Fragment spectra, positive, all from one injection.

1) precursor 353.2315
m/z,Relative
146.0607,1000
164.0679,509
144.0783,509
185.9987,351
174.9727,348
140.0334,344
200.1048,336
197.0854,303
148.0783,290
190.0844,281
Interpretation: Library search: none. Formula: undetermined. Fragments with one fitting formula: 140.0334 C6H6NO3+. RT 5.7 min.

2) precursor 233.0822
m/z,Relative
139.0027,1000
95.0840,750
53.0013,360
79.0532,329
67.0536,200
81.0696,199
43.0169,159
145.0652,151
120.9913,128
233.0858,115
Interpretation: Tentative composition C13H13O4+. RT 5.6 min.
Peaks: 145.0652: C10H9O+ (C3H4O3 lost) | 81.0696: C6H9+ | 79.0532: C6H7+ | 67.0536: C5H7+ | 53.0013: C3HO+ | 43.0169: C2H3O+

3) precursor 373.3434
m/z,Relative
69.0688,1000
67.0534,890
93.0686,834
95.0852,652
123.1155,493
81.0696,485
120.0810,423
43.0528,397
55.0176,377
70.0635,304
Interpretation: Likely formula C21H44N2O3 ([M+H]+, ion C21H45N2O3+). A better scan would help confirm this. RT 5.6 min.
Peaks: 123.1155: C9H15+ | 120.0810: C8H10N+ | 95.0852: C7H11+ | 93.0686: C7H9+ | 81.0696: C6H9+ | 69.0688: C5H9+ | 67.0534: C5H7+ | 55.0176: C3H3O+

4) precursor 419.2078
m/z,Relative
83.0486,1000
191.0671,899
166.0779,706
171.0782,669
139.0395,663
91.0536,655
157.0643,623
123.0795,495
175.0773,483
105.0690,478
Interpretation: Tentative composition C23H31O7+. RT 5.6 min.
Peaks: 166.0779: C13H10+• | 157.0643: C11H9O+ | 139.0395: C7H7O3+ | 123.0795: C8H11O+ | 105.0690: C8H9+ | 91.0536: C7H7+ | 83.0486: C5H7O+

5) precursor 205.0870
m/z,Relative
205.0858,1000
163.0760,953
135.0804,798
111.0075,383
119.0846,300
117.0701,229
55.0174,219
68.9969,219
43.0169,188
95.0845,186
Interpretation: Likely formula C12H12O3 ([M+H]+, ion C12H13O3+). RT 5.6 min.
Possible structures for C12H12O3 [M+H]+ (probability): CC=CC=CC=Cc1cc(O)cc(=O)o1 (in silico) (12%) | other (88%)
Peaks: 205.0858: precursor | 135.0804: C9H11O+ (C3H2O2 lost) | 119.0846: C9H11+ (C3H2O3 lost) | 117.0701: C9H9+ (C3H4O3 lost) | 111.0075: C5H3O3+ (C7H10 lost) | 68.9969: C3HO2+ | 55.0174: C3H3O+ | 43.0169: C2H3O+

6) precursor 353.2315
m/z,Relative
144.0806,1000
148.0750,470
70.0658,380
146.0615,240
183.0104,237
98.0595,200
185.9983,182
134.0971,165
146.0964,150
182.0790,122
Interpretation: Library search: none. Formula: undetermined. Fragments with one fitting formula: 146.0964 C10H12N+, 144.0806 C10H10N+. RT 5.6 min.

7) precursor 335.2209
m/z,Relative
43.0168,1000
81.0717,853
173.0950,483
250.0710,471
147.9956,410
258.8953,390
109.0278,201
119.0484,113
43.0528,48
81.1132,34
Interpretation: Tentative composition C18H32NaO4+. A better scan would help confirm this. Some main peaks are unassigned, so the spectrum may be mixed. RT 5.5 min.

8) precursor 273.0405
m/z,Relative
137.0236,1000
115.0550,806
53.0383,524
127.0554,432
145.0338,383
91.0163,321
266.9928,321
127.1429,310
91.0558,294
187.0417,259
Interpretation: The ion is C14H9O6+. RT 5.5 min.

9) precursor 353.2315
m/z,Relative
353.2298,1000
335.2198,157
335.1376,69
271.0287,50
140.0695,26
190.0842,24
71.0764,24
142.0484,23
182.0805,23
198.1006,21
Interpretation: Tentative composition C18H34NaO5+. Another ion of the same compound would help confirm this. RT 5.6 min.

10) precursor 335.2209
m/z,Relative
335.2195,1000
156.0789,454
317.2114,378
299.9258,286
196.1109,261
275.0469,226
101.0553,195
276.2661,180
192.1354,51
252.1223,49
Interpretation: Tentative composition C18H32NaO4+. A better scan would help confirm this. RT 5.5 min.

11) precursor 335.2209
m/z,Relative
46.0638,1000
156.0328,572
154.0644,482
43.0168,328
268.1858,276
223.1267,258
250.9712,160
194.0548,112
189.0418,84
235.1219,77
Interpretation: Tentative composition C18H32NaO4+. A better scan would help confirm this. Some main peaks are unassigned, so the spectrum may be mixed. RT 5.5 min.

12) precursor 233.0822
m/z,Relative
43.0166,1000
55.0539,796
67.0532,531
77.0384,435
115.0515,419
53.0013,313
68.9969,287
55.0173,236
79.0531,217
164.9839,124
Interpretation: The ion is C13H13O4+. RT 5.6 min.
Peaks: 79.0531: C6H7+ | 77.0384: C6H5+ | 68.9969: C3HO2+ | 67.0532: C5H7+ | 55.0539: C4H7+ | 55.0173: C3H3O+ | 53.0013: C3HO+

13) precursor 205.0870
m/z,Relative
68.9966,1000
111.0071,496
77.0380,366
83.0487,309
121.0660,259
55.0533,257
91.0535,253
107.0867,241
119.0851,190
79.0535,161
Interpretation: Likely formula C12H12O3 ([M+H]+, ion C12H13O3+). RT 5.6 min.
Possible structures for C12H12O3 [M+H]+ (probability): CC=CC=CC=Cc1cc(O)cc(=O)o1 (in silico) (15%) | other (85%)
Peaks: 119.0851: C9H11+ (C3H2O3 lost) | 111.0071: C5H3O3+ (C7H10 lost) | 91.0535: C7H7+ | 83.0487: C5H7O+ | 79.0535: C6H7+ | 77.0380: C6H5+ | 68.9966: C3HO2+ | 55.0533: C4H7+

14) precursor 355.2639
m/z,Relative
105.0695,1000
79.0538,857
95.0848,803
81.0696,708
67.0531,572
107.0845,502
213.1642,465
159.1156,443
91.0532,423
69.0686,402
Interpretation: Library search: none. Formula: undetermined. Fragments with one fitting formula: 159.1156 C12H15+, 107.0845 C8H11+, 105.0695 C8H9+, 95.0848 C7H11+, 91.0532 C7H7+, 81.0696 C6H9+, 79.0538 C6H7+, 67.0531 C5H7+. RT 5.7 min.

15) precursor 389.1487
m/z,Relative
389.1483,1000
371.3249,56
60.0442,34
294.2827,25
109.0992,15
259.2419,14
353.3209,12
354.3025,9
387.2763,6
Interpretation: The ion is C21H22N2NaO4+. Another ion of the same compound would help confirm this. RT 5.8 min.

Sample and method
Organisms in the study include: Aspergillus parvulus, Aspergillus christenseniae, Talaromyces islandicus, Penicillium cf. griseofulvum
Instrument: 6545 Q-TOF LC/MS
Title: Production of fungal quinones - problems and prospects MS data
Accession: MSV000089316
